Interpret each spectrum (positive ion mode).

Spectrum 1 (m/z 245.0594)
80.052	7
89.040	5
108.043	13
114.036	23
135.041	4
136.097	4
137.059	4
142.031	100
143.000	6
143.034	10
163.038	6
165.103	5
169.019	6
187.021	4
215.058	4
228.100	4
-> Ranked ion formulas (unconfirmed): C9H13N2O4S+ (46% of fragment height). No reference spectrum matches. RT 1.0 min.

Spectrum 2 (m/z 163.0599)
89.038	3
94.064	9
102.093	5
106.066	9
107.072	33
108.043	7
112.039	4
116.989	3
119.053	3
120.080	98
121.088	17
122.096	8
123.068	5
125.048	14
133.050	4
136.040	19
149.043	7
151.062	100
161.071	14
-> Fragments with one fitting formula: 94.064 C6H8N+. Formula: undetermined. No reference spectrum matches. RT 0.3 min.

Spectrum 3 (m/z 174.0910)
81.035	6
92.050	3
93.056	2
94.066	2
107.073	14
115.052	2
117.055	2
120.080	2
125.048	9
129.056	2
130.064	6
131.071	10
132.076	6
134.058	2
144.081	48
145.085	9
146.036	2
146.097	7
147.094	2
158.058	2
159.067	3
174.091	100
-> The ion is C11H12NO+. A better scan would help confirm this. RT 0.7 min.
Fragment ions: 92.050 C6H6N+ (C5H6O lost); 107.073 C7H9N+•; 144.081 C10H10N+ (CH2O lost); 146.097 C10H12N+ (CO lost); 174.091 C11H12NO+ (precursor)

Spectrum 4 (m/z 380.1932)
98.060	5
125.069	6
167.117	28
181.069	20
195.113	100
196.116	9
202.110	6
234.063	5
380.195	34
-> Fragments with one fitting formula: 98.060 C5H8NO+. Formula: undetermined. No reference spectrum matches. RT 0.7 min.

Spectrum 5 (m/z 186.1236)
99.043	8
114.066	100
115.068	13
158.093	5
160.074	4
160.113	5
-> C8H16N3O2+; most likely C8H15N3O2 as [M+H]+. No structure assigned. RT 0.5 min.
Fragment ions: 99.043 C5H7O2+ (C3H9N3 lost); 114.066 C4H8N3O+ (C4H8O lost); 158.093 C6H12N3O2+ (C2H4 lost)

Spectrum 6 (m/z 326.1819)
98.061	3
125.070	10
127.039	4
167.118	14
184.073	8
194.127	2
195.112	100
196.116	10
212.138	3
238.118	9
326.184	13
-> C14H24N5O4+; most likely C14H23N5O4 as [M+H]+. No structure assigned. RT 0.6 min.
Fragment ions: 125.070 C6H9N2O+; 127.039 C6H7O3+ (C8H17N5O lost); 167.118 C9H15N2O+ (C5H9N3O3 lost); 195.112 C10H15N2O2+ (C4H9N3O2 lost); 238.118 C11H16N3O3+ (C3H8N2O lost); 326.184 C14H24N5O4+ (precursor)

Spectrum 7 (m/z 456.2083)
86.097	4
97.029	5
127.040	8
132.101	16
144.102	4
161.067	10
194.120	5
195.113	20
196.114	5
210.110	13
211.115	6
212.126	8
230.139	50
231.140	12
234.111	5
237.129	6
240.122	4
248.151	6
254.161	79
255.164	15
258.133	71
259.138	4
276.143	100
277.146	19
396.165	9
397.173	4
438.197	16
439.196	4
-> The ion is C18H34NO12+. A better scan would help confirm this. RT 0.4 min.
Fragment ions: 97.029 C5H5O2+; 127.040 C6H7O3+; 132.101 C6H14NO2+; 144.102 C7H14NO2+; 230.139 C11H20NO4+; 240.122 C12H18NO4+; 254.161 C10H24NO6+; 258.133 C12H20NO5+ (C6H14O7 lost); 276.143 C12H22NO6+ (C6H12O6 lost); 438.197 C18H32NO11+ (H2O lost)

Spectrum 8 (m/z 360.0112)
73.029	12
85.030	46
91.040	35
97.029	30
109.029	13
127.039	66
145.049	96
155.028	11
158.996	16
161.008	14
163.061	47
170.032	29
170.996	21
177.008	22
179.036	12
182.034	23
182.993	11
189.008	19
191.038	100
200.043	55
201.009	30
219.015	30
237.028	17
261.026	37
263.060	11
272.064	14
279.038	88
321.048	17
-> Fragments with one fitting formula: 127.039 C6H7O3+, 109.029 C6H5O2+, 97.029 C5H5O2+, 91.040 C3H7O3+. Formula: undetermined. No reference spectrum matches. RT 0.2 min.

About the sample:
Source given for the study: food metagenome
Mass spectrometer: maXis
Study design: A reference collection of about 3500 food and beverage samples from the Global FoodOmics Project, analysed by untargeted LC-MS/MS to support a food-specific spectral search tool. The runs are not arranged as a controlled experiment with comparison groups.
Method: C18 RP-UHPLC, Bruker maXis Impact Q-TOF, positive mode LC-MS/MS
Extract: ethanol
Material: food and beverage
Title: Global Foodomics dataset 3500
